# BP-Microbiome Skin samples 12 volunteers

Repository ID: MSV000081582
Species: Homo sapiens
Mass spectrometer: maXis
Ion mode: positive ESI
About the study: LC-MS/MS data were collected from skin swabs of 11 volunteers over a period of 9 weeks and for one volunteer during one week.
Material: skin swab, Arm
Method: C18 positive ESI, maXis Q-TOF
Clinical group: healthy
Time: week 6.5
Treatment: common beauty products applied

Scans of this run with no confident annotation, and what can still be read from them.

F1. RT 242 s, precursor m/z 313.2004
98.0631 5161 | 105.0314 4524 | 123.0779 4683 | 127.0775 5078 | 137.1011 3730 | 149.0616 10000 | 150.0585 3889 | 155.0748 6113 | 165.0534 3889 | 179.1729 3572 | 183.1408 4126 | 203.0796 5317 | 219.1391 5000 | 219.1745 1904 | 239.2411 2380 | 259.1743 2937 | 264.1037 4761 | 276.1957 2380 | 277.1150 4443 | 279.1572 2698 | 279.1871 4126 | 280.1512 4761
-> Best ion formula, uncertain: C17H29O5+. This ion alone may not settle the call. Much of the strong signal is not assigned to this ion.

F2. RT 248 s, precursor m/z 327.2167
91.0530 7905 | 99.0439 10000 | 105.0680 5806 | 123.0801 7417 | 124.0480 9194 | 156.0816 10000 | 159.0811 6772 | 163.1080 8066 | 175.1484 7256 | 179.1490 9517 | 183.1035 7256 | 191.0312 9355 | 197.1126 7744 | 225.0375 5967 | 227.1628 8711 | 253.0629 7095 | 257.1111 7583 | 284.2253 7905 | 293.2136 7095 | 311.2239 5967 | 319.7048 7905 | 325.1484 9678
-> Best ion formula, uncertain: C18H31O5+. The call may need more than this one scan. Much of the strong signal is not assigned to this ion.

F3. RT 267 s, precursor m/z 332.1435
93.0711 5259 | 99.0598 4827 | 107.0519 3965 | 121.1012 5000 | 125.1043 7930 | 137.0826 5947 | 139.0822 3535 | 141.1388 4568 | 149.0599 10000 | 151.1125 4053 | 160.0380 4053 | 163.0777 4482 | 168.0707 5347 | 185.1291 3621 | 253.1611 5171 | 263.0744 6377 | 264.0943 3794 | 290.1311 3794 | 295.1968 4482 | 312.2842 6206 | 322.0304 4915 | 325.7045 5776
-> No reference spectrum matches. No formula scored well. Mass differences fit C2H2O to 290.1311. Low-mass fragments fit 141.1388 C8H17N2+, 121.1012 C9H13+, 93.0711 C7H9+.

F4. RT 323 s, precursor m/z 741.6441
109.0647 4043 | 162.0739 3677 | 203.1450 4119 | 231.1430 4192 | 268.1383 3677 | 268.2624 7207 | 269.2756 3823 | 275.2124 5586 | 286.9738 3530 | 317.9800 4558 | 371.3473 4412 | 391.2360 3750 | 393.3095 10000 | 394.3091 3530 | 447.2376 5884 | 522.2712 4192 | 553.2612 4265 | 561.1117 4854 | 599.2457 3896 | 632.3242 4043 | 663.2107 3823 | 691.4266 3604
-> Best ion formula, uncertain: C42H85N4O6+. This scan alone may not settle the call. Much of the strong signal is not assigned to this ion.

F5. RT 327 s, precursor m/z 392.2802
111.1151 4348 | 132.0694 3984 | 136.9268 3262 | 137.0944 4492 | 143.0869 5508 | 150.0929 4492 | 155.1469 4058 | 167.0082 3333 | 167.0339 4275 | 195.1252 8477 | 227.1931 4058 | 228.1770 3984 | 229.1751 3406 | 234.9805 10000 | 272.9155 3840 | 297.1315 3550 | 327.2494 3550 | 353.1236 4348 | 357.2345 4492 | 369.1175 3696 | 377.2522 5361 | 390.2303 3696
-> Best ion formula, uncertain: C23H38NO4+. Much of the strong signal is not assigned to this ion.

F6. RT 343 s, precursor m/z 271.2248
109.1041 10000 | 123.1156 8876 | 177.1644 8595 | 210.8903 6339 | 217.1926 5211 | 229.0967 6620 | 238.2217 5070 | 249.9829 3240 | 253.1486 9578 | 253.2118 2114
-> Best ion formula, uncertain: C16H31O3+. This scan alone may not settle the call.

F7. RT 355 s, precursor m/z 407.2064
85.0658 2756 C5H9O+ | 121.0968 1929 | 167.1442 1575 C11H19O+ | 208.1394 1024 | 210.1375 1851 | 215.0650 2205 | 217.1545 1851 | 267.1398 2047 C15H23O2S+ | 279.2239 1654 | 287.1691 1732 C15H27O3S+ | 313.1526 1497 | 327.2479 10000 C17H36NaO4+ (SO3 lost) | 327.8968 748 | 328.0300 709 | 328.2599 2086 | 329.2542 1732 | 338.9094 2008 | 363.2779 1456 | 370.1415 1812 | 383.8785 1614 | 384.2097 1299 | 388.9116 1142
-> Likely formula C17H36O7S ([M+Na]+, ion C17H36NaO7S+). Class: Organic sulfuric acids and derivatives. This scan alone may not settle the call. Estimated probability 0.84.
Possible structures for C17H36O7S [M+Na]+ (probability): 38% 2-[2-(2-undecoxyethoxy)ethoxy]ethyl hydrogen sulfate, CCCCCCCCCCCOCCOCCOCCOS(=O)(=O)O | 62% not listed

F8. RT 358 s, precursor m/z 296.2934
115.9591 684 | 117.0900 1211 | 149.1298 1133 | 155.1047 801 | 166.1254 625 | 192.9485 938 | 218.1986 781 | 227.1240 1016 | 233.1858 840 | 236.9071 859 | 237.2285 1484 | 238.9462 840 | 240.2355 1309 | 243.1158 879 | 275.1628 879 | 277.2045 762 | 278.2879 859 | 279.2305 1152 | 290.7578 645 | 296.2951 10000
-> Best ion formula, uncertain: C19H38NO+. This scan alone may not settle the call.

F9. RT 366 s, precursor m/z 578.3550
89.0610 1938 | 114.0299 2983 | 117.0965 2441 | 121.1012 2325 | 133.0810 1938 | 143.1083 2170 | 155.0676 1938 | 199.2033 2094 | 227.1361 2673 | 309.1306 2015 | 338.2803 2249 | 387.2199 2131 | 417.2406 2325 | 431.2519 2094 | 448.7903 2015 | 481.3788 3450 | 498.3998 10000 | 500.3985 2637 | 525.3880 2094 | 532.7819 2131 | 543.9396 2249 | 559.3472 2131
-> Best ion formula, uncertain: C25H56NO11S+. This scan alone may not settle the call.

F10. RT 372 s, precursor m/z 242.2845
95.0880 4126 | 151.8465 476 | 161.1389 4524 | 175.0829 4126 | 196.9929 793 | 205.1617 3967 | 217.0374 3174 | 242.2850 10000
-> Best ion formula, uncertain: C16H36N+. Much of the strong signal is not assigned to this ion.

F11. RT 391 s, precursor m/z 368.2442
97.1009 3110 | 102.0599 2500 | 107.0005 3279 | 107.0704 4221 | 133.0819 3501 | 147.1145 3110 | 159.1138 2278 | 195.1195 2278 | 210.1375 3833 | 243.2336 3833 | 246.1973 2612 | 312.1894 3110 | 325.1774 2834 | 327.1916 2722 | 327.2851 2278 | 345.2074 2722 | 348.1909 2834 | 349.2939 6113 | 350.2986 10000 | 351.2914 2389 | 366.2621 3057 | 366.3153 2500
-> Best ion formula, uncertain: C20H34NO5+. Much of the strong signal is not assigned to this ion.

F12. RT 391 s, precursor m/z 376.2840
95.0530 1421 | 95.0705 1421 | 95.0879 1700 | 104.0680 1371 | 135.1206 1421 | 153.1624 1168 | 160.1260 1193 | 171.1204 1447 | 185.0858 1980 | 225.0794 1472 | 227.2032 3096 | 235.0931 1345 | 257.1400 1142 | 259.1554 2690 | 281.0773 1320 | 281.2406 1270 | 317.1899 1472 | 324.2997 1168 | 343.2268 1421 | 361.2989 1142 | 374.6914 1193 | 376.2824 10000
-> Best ion formula, uncertain: C23H38NO3+. Much of the strong signal is not assigned to this ion.

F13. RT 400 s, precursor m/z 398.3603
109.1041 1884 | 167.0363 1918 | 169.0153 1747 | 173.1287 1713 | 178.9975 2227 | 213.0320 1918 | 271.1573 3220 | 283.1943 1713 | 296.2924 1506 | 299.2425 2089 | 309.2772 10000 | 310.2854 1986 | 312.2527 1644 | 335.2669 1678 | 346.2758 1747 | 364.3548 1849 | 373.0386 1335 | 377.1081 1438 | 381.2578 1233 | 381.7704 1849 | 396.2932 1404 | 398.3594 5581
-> Best ion formula, uncertain: C24H48NO3+. This scan alone may not settle the call.

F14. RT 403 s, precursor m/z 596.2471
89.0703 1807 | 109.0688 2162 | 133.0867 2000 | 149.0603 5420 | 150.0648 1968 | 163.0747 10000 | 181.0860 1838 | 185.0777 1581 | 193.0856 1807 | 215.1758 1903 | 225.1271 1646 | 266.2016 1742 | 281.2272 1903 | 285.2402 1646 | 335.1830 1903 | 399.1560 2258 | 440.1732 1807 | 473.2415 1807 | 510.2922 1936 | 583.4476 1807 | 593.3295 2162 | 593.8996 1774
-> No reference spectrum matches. Ranked ion formulas (unconfirmed): C27H38N3O12+ (score 0.11, explains 77%). Low-mass fragments fit 89.0703 C3H9N2O+.

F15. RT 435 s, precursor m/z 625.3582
140.9075 773 | 157.0998 773 | 173.0921 901 | 181.0861 744 C10H13O3+ | 181.1209 744 | 229.1870 1130 | 235.1176 916 C10H19O6+ | 297.2480 930 | 337.1004 1002 | 341.2847 887 | 359.2087 744 | 379.0177 873 | 393.3623 758 | 411.3680 758 C26H51OS+ | 524.4134 973 | 545.4025 10000 C28H58NaO8+ (SO3 lost) | 546.4041 1331 | 547.4059 973 | 547.4374 801 | 579.3688 773 C27H56NaO11+ (CH2S lost) | 587.9078 916 | 623.4873 801
-> Likely formula C28H58O11S ([M+Na]+, ion C28H58NaO11S+). Class: Organic sulfuric acids and derivatives. This scan alone may not settle the call. Estimated probability 0.78.
Possible structures for C28H58O11S [M+Na]+ (probability): 36% CCCCCCCCCCCCCCOCCOCCOCCOCCOCCOCCOCCOS(=O)(=O)O | 64% not listed

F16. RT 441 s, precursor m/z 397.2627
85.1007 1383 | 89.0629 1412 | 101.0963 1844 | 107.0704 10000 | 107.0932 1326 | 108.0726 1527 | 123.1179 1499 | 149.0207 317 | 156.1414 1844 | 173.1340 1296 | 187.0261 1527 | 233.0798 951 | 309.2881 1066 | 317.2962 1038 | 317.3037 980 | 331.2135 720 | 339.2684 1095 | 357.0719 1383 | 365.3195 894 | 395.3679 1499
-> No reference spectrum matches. No formula scored well. Mass differences fit HPO3 to 317.2962. Low-mass fragments fit 123.1179 C9H15+, 107.0704 C4H11O3+, 85.1007 C6H13+.

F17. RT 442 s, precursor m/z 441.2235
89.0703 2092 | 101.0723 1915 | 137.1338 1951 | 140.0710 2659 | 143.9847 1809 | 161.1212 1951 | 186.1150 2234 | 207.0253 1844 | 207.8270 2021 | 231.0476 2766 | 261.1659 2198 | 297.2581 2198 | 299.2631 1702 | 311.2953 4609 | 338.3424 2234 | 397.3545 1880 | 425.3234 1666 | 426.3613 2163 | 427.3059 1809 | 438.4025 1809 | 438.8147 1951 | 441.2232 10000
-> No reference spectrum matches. No formula scored well. Low-mass fragments fit 101.0723 C4H9N2O+, 89.0703 C3H9N2O+.

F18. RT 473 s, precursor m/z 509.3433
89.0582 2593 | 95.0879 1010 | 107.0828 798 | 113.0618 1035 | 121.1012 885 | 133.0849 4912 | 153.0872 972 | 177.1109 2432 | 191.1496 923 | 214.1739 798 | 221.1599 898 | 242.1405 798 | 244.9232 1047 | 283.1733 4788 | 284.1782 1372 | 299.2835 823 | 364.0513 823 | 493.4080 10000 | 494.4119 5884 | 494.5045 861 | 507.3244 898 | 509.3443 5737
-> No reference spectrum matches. No formula scored well. Low-mass fragments fit 121.1012 C9H13+, 89.0582 C4H9O2+. Commonly read as 89.0582 (polyethylene glycol unit), though other structures fit.

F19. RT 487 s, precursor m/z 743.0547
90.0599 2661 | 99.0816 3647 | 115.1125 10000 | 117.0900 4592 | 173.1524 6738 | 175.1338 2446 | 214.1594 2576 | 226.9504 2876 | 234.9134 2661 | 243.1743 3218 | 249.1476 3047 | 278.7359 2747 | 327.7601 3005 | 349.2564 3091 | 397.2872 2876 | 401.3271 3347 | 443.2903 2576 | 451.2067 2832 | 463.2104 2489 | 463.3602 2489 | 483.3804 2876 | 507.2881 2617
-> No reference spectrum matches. No formula scored well. Low-mass fragments fit 99.0816 C6H11O+.

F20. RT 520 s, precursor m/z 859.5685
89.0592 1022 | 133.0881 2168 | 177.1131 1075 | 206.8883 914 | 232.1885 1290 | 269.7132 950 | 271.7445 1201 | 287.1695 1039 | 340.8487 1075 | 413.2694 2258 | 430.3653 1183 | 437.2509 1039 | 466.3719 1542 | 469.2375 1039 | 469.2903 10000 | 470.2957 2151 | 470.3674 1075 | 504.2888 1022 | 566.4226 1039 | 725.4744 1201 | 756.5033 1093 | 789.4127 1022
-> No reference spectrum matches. No formula scored well. Low-mass fragments fit 89.0592 C4H9O2+.

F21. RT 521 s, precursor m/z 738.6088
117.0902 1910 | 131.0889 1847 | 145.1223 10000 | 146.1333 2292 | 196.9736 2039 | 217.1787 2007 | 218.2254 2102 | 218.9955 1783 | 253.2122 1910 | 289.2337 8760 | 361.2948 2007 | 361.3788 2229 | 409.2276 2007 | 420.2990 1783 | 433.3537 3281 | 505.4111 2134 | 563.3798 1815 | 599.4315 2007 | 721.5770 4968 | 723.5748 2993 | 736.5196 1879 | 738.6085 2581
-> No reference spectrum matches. No formula scored well. Mass differences fit NH3 to 721.5770.

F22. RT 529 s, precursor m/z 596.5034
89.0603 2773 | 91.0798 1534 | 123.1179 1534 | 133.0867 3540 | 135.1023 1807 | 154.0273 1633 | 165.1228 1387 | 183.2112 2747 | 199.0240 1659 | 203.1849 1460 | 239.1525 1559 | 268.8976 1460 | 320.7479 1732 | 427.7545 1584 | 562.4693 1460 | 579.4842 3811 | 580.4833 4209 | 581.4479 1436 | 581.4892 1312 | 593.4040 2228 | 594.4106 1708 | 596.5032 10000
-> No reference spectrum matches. No formula scored well. Low-mass fragments fit 123.1179 C9H15+, 89.0603 C4H9O2+. Commonly read as 89.0603 (polyethylene glycol unit), though other structures fit.

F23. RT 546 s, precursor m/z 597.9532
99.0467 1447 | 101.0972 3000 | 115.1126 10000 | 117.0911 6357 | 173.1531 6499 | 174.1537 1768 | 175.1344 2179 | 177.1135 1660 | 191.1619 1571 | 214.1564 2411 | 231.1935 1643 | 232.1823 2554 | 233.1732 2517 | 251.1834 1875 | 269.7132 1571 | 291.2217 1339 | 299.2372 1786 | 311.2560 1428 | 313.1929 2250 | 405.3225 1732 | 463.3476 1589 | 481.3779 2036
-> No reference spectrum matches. No formula scored well. Low-mass fragments fit 115.1126 C7H15O+, 101.0972 C6H13O+.

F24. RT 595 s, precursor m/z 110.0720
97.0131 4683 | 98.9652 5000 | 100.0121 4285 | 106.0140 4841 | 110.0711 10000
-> Best ion formula, uncertain: C5H8N3+. This scan alone may not settle the call. Much of the strong signal is not assigned to this ion.
